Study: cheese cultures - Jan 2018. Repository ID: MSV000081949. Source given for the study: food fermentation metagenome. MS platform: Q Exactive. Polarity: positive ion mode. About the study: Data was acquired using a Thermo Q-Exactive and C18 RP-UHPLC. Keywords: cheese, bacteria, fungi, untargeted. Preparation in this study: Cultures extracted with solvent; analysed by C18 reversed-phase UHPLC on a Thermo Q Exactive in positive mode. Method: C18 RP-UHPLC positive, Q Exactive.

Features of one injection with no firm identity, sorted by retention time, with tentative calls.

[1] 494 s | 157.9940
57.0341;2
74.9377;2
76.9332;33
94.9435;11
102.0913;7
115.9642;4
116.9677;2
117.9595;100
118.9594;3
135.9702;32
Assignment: Likely inorganic or metal-containing ion.

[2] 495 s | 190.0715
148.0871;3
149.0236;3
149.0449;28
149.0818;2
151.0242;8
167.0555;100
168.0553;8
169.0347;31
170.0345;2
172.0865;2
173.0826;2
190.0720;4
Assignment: Likely siloxane background ion.

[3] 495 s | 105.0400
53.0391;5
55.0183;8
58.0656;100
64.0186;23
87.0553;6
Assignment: Not annotated.

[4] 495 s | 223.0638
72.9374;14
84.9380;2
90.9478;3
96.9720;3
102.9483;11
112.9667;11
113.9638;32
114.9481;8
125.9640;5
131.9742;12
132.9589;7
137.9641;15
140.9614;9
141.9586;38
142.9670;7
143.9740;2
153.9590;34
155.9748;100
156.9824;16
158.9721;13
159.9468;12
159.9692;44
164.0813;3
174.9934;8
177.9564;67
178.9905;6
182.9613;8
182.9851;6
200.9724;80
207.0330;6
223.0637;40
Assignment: Likely inorganic or metal-containing ion.

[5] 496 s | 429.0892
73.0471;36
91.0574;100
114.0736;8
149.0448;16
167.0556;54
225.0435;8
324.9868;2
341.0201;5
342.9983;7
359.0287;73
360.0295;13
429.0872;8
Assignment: Likely siloxane background ion.

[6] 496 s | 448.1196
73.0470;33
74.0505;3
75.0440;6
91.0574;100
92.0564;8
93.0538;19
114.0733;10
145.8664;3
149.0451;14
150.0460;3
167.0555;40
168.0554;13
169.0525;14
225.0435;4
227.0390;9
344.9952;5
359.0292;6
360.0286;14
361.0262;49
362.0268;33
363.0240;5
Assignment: Likely metal adduct ion.

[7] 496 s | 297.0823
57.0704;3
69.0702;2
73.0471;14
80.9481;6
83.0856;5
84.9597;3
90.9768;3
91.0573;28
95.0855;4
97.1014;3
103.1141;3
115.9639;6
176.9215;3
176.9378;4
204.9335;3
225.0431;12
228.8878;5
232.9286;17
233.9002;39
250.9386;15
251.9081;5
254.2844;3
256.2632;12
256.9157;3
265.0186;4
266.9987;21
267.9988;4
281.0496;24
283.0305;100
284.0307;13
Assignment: Likely metal adduct ion.

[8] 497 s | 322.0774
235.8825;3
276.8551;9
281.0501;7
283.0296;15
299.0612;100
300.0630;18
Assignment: Likely siloxane background ion.

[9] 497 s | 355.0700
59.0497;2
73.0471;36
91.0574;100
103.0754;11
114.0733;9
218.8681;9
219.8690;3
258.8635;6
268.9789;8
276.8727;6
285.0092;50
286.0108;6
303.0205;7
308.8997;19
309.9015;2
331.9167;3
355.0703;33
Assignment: Likely siloxane background ion. This scan alone may not settle the call.

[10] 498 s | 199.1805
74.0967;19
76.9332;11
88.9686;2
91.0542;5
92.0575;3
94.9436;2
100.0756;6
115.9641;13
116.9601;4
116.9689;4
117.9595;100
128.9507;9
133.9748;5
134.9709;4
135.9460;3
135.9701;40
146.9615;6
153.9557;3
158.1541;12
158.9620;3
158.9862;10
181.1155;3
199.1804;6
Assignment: Ion formula probably C11H23N2O+. Some main peaks are unassigned, so the spectrum may be mixed.

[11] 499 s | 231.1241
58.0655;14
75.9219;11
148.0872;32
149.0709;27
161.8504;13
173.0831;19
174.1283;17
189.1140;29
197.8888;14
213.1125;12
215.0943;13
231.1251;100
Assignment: Likely formula C12H14N4O ([M+H]+, ion C12H15N4O+).
Structure candidates for C12H14N4O [M+H]+, most likely first: Cc1occc1-c1cc(N)nc(NC2CC2)n1, p=0.12 | CC(=O)c1nc(-c2cnc(C)nc2C)cn1C, p=0.05 | none of these, p=0.83

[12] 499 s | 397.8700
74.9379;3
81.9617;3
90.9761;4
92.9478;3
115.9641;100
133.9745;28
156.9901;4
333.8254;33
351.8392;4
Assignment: Likely inorganic or metal-containing ion.

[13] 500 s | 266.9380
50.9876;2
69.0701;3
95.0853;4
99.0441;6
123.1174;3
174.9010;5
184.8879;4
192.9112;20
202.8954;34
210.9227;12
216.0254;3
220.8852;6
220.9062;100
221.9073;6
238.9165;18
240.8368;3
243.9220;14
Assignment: Likely inorganic or metal-containing ion.

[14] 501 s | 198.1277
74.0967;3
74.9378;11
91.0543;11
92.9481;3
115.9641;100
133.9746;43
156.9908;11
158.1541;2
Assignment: The ion is C14H16N+. Some main peaks are unassigned, so the spectrum may be mixed.

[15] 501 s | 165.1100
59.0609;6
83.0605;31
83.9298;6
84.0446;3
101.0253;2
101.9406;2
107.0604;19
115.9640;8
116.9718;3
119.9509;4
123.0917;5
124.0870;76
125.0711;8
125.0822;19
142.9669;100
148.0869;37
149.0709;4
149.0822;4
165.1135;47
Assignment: No annotation.

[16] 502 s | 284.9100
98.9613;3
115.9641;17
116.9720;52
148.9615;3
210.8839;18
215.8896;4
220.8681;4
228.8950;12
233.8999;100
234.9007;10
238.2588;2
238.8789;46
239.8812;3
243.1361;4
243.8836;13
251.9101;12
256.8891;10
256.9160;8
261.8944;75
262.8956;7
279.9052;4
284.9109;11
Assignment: Likely inorganic or metal-containing ion.
